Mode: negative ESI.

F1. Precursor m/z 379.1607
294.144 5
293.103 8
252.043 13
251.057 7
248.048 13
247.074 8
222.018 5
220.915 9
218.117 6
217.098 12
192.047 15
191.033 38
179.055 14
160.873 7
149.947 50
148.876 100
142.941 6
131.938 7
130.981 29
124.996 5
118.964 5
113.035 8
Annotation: Ion formula probably C16H27O10-. Another ion of the same compound would help confirm this. Much of the strong signal is not assigned to this ion. RT 36.4 min. Collision energy 35.

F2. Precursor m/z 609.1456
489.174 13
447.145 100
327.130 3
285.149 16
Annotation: Ion formula probably C27H29O16-. This scan alone may not settle the call. Estimated probability 0.82. RT 36.6 min. Collision energy 35.
Peak assignments: 285.149 = C18H21O3-

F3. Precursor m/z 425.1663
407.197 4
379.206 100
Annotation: Ion formula C17H29O12-; adduct and structure open. This scan alone may not settle the call. Much of the strong signal is not assigned to this ion. RT 36.6 min. Collision energy 35.

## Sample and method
Listed for the study as a whole: Petroselinum crispum, blank sample
Mass spectrometer: LTQ-FT (Thermo Fisher Scientific)
Run details: organism: Petroselinum crispum; treatment: greenhouse grown; tissue: shoot; cultivar: Paramount
Data set: LC-MS analysis of parsley
Accession: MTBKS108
